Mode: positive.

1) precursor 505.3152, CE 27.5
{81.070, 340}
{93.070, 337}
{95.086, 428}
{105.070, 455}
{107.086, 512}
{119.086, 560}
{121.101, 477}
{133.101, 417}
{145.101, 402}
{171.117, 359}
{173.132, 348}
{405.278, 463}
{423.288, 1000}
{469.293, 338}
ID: Ion C29H45O7+, likely [M+H]+ of C29H44O7; structure open.
Chance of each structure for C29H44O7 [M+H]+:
- CC(=O)C1CCC2(C(=O)O)CCC3(C)C(CC(O)C4C5(C)CCC(O)C(C)(C(=O)O)C5CCC43C)C12 0.05
- CC1(C)CC(O)C23CCC4C5(C)CCC6C(C)(CC(O)C(O)C6(C)C(=O)O)C5CCC4(OC2=O)C3C1 0.04
- CC1(C)CCC2(C(=O)O)CCC3(C)C(=CCC4C3CCC3C4(C)CC(O)C(O)C3(C)C(=O)O)C2C1O 0.03
- none of these 0.88
Peak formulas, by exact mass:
- 81.070: C6H9+
- 93.070: C7H9+
- 95.086: C7H11+
- 105.070: C8H9+
- 107.086: C8H11+
- 119.086: C9H11+
- 121.101: C9H13+
- 133.101: C10H13+
- 145.101: C11H13+
- 171.117: C13H15+
- 173.132: C13H17+

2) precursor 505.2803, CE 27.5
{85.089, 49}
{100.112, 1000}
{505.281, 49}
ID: Ion formula probably C29H37N4O4+.
Peak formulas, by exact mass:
- 100.112: C6H14N+
- 505.281: precursor

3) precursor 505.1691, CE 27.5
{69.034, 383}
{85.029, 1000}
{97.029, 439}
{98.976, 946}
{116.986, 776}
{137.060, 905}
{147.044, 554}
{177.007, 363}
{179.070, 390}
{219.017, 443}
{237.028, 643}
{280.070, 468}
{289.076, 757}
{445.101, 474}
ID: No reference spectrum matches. No formula scored well. Fragments with one fitting formula: 97.029 C5H5O2+, 85.029 C4H5O2+.

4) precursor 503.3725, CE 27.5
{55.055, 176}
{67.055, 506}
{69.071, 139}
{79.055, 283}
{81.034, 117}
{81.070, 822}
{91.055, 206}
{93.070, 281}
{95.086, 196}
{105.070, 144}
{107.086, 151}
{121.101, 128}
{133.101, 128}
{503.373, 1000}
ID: Ion formula probably C31H51O5+.
Peak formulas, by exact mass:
- 55.055: C4H7+
- 67.055: C5H7+
- 69.071: C5H9+
- 79.055: C6H7+
- 81.034: C5H5O+
- 81.070: C6H9+
- 91.055: C7H7+
- 93.070: C7H9+
- 95.086: C7H11+
- 105.070: C8H9+
- 107.086: C8H11+
- 121.101: C9H13+
- 133.101: C10H13+
- 503.373: precursor

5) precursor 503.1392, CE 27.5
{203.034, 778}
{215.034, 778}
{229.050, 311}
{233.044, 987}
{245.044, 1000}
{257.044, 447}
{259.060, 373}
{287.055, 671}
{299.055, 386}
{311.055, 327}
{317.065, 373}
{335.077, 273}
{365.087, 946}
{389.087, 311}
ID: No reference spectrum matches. No formula scored well.

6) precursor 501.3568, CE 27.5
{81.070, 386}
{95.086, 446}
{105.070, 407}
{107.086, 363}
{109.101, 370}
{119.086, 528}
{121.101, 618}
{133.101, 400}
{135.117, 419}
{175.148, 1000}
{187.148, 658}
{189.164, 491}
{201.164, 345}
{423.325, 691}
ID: Ion C31H49O5+, likely [M+H]+ of C31H48O5; structure open.
Peak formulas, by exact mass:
- 81.070: C6H9+
- 95.086: C7H11+
- 105.070: C8H9+
- 107.086: C8H11+
- 109.101: C8H13+
- 119.086: C9H11+
- 121.101: C9H13+
- 133.101: C10H13+
- 135.117: C10H15+
- 175.148: C13H19+
- 187.148: C14H19+
- 189.164: C14H21+
- 201.164: C15H21+
- 423.325: C29H43O2+ (C2H6O3 lost)

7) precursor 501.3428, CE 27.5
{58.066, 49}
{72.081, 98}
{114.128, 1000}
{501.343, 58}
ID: [M+H]+ of C28H44N4O4; a weak lead is Adouetine X, CCC(C)C1N=C(O)C(NC(=O)C(CC(C)C)N(C)C)C(C(C)C)Oc2ccc(cc2)C=CN=C1O or something close to it. Likely class: Carboxylic acids and derivatives.
Chance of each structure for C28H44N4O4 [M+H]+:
- Adouetine X, CCC(C)C1N=C(O)C(NC(=O)C(CC(C)C)N(C)C)C(C(C)C)Oc2ccc(cc2)C=CN=C1O 0.51
- Frangulanine, CCC(C)C(C(=O)NC1C(O)=NC(CC(C)C)C(O)=NC=Cc2ccc(cc2)OC1C(C)C)N(C)C 0.24
- franganine, CC(C)CC1NC(=O)C(NC(=O)C(CC(C)C)N(C)C)C(C(C)C)Oc2ccc(cc2)C=CNC1=O 0.15
- none of these 0.10
Peak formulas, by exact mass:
- 58.066: C3H8N+
- 72.081: C4H10N+
- 114.128: C7H16N+
- 501.343: precursor

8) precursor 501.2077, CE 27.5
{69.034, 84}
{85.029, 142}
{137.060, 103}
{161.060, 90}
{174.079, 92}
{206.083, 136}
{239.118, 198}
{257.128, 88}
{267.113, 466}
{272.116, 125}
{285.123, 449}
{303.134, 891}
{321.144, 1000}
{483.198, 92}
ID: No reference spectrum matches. No formula scored well. Losses from the precursor: C6H12O6 to 321.144. Fragments with one fitting formula: 85.029 C4H5O2+.

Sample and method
Species named by the depositors: Ziziphus jujuba
MS platform: Q Exactive
Data set: Reference metabolome of Ziziphus jujuba, several tissues, redundant spectra removed
